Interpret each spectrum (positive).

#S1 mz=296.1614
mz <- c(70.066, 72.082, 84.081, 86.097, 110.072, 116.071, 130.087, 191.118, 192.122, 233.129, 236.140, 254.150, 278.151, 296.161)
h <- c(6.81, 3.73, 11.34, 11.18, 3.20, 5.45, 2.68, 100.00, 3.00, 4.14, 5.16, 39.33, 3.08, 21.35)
Mass differences fit C2H2O to 254.150. Fragment formulas: 254.150 C12H20N3O3+, 191.118 C11H15N2O+, 86.097 C5H12N+, 84.081 C5H10N+. C14H22N3O4+; most likely C14H21N3O4 as [M+H]+. No structure assigned. Retention 8.6 min.

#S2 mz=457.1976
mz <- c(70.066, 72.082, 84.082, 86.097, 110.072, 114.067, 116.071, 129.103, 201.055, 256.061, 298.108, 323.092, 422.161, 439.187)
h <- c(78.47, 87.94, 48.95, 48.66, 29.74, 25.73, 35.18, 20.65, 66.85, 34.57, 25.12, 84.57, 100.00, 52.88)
Mass differences fit H2O to 439.187, H2O + NH3 to 422.161. Main product ions: 439.187 C24H27N2O6+, 422.161 C24H24NO6+, 323.092 C19H15O5+, 201.055 C12H9O3+, 72.082 C4H10N+, 70.066 C4H8N+. C24H29N2O7+; most likely C24H28N2O7 as [M+H]+. No structure assigned. Retention 8.6 min.
Structure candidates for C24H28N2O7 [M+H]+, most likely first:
COc1cc(C2c3cc(O)c(OC)cc3C=C(C(=O)O)C2C(=O)NCCCCN)ccc1O (in silico) (0.11)
other (0.89)

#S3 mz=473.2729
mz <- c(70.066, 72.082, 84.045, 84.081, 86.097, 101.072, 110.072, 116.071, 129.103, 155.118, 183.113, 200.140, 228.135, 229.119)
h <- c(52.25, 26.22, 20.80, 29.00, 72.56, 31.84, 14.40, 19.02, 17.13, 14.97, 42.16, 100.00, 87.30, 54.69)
Fragments with one fitting formula: 116.071 C5H10NO2+, 101.072 C4H9N2O+, 86.097 C5H12N+, 84.081 C5H10N+, 84.045 C4H6NO+, 72.082 C4H10N+, 70.066 C4H8N+. Retention 8.7 min.

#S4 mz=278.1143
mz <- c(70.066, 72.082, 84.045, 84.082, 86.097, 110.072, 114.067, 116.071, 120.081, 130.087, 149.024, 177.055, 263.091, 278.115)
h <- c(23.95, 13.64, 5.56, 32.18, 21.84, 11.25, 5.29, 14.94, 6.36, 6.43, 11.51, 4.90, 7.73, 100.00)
Main product ions: 116.071 C5H10NO2+, 86.097 C5H12N+, 84.082 C5H10N+, 70.066 C4H8N+. C13H16N3O4+; most likely C13H15N3O4 as [M+H]+. No structure assigned. Retention 8.7 min.

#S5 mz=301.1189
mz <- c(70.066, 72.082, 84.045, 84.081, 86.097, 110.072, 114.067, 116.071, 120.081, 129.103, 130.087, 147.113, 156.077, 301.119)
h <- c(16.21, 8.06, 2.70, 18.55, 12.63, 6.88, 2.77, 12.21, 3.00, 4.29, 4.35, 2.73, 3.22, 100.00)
Main product ions: 116.071 C5H10NO2+, 84.081 C5H10N+, 72.082 C4H10N+, 70.066 C4H8N+. Best ion formula, uncertain: C16H17N2O4+. Retention 8.7 min.

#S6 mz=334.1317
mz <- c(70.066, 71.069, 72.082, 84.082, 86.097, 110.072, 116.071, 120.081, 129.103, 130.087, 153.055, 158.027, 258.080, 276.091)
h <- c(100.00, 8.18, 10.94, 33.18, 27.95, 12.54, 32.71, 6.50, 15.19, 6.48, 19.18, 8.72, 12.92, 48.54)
Fragments with one fitting formula: 120.081 C8H10N+, 116.071 C5H10NO2+, 86.097 C5H12N+, 84.082 C5H10N+, 72.082 C4H10N+, 70.066 C4H8N+. Tentative formulas, best first: C16H21N3O3P+, score 0.11. Retention 8.7 min.

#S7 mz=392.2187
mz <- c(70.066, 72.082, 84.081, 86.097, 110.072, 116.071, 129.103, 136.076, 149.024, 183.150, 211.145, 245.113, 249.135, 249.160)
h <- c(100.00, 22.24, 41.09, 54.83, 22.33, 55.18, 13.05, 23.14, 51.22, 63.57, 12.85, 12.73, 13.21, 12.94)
Peaks explained: 183.150 C10H19N2O+, 149.024 C8H5O3+, 116.071 C5H10NO2+, 86.097 C5H12N+, 84.081 C5H10N+, 70.066 C4H8N+. Tentatively Ile-Tyr-Pro, CCC(C)C(N)C(=O)NC(Cc1ccc(O)cc1)C(=O)N1CCCC1C(=O)O or a related isomer (C20H29N3O5, [M+H]+). Class: Carboxylic acids and derivatives. Retention 8.7 min.
Structure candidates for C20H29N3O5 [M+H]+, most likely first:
Ile-Tyr-Pro, CCC(C)C(N)C(=O)NC(Cc1ccc(O)cc1)C(=O)N1CCCC1C(=O)O (0.11)
Leu-Tyr-Pro, CC(C)CC(N)C(=O)NC(Cc1ccc(O)cc1)C(=O)N1CCCC1C(=O)O (0.09)
other (0.80)

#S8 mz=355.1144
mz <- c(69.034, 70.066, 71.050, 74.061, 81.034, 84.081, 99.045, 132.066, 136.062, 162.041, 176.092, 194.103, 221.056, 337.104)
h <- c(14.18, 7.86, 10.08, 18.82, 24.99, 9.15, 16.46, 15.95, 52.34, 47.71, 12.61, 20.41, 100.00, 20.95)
Mass differences fit H2O to 337.104. C15H19N2O8+; most likely C15H18N2O8 as [M+H]+. No structure assigned. A better scan would help confirm this. Retention 8.7 min.

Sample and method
Organism: Mus musculus
MS platform: Q-Exactive
Study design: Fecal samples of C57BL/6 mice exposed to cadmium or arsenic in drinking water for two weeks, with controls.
Medium: drinking water
Method: nanoLC Q-Exactive positive DDA
Time: 2 weeks exposure
Material: feces
Strain: C57BL/6
Study: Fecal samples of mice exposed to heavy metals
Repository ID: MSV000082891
